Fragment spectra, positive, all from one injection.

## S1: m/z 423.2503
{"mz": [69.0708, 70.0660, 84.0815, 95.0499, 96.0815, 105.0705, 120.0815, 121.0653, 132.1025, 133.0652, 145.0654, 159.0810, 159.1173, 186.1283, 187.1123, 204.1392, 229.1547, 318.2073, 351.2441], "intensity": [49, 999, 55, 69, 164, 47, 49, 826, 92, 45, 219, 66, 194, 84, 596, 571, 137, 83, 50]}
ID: Small ions: 159.1173 C12H15+, 132.1025 C6H14NO2+, 121.0653 C8H9O+, 96.0815 C6H10N+, 95.0499 C6H7O+. No confident formula. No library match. Eluted at 11.9 min.

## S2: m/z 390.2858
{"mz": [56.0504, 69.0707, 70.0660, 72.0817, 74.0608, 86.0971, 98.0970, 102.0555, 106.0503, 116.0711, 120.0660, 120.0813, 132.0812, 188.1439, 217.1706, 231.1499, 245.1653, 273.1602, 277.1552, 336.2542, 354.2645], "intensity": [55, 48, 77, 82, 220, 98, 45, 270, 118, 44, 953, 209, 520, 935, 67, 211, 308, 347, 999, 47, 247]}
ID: Neutral losses: 2 H2O to 354.2645. Best ion formula, uncertain: C20H40NO6+. Another ion of the same compound would help confirm this. Eluted at 12.0 min.

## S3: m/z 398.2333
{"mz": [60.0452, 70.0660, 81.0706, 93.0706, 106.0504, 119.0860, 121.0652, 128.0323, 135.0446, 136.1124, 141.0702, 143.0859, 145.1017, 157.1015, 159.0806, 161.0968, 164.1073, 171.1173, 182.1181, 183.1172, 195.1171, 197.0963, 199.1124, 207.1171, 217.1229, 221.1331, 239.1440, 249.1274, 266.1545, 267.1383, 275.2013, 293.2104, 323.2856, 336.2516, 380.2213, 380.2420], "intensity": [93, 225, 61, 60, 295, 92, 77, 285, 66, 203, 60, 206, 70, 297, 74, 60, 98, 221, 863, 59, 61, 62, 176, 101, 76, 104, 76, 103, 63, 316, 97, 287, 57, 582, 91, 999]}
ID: Best ion formula, uncertain: C24H32NO4+. Eluted at 12.0 min.

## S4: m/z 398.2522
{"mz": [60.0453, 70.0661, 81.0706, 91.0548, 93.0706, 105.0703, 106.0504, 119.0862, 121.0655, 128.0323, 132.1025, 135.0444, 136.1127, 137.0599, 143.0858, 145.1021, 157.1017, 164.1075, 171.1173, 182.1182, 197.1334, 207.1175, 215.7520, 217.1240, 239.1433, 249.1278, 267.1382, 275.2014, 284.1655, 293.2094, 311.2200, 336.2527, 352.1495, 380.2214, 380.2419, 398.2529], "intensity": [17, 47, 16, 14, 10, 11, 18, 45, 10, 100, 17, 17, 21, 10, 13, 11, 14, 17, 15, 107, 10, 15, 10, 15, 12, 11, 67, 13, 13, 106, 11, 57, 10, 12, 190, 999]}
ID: Neutral losses: H2O to 380.2419. Small ions: 164.1075 C10H14NO+, 136.1127 C9H14N+, 132.1025 C6H14NO2+, 119.0862 C9H11+, 106.0504 C3H8NO3+. Tentative formulas, best first: C19H37NNaO6+ (81% of fragment height). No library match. Eluted at 12.0 min.

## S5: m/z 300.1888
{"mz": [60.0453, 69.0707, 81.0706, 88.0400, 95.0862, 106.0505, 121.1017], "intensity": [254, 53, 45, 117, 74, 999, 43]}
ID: Small ions: 106.0505 C3H8NO3+, 95.0862 C7H11+, 88.0400 C3H6NO2+. No confident formula. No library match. Eluted at 12.0 min.

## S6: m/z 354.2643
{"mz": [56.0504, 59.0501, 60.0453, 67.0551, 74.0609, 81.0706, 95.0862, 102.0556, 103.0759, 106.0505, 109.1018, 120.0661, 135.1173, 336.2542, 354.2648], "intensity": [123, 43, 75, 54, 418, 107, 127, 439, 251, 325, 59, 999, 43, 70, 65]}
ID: Ion C20H36NO4+, likely [M+H]+ of C20H35NO4; structure open. Eluted at 12.1 min.

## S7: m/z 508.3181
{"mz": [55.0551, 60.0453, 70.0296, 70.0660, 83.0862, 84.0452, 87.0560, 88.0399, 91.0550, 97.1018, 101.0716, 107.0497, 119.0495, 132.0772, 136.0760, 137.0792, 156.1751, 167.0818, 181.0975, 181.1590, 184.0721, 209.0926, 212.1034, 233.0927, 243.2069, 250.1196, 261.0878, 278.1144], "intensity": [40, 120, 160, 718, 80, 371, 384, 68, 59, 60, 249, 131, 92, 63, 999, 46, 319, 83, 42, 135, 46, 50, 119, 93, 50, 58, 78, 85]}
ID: Small ions: 156.1751 C10H22N+, 136.0760 C8H10NO+, 101.0716 C4H9N2O+, 87.0560 C3H7N2O+, 84.0452 C4H6NO+. Commonly read as 136.0760 (tyrosine immonium), 84.0452 (glutamate or glutamine fragment), though other structures fit. No confident formula. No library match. Eluted at 12.1 min.

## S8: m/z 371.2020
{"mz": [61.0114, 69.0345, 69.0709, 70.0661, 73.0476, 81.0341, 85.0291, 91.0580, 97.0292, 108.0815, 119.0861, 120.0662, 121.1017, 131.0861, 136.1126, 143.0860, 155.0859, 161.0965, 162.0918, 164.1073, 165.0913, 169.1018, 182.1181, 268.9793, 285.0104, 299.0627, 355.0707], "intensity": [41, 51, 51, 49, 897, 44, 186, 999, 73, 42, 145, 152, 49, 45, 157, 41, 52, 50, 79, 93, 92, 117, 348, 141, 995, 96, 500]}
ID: Likely metal adduct ion. Eluted at 12.1 min.

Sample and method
Species: Bacillus amyloliquefaciens
Mass spectrometer: Q Exactive
Preparation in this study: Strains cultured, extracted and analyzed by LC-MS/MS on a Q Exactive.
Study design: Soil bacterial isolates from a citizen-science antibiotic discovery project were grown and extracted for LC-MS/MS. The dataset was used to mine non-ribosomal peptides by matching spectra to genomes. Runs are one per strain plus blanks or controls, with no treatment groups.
Strain: GZYCT-4
Data set: Tiny Earth JGI strains Batch 1
Accession: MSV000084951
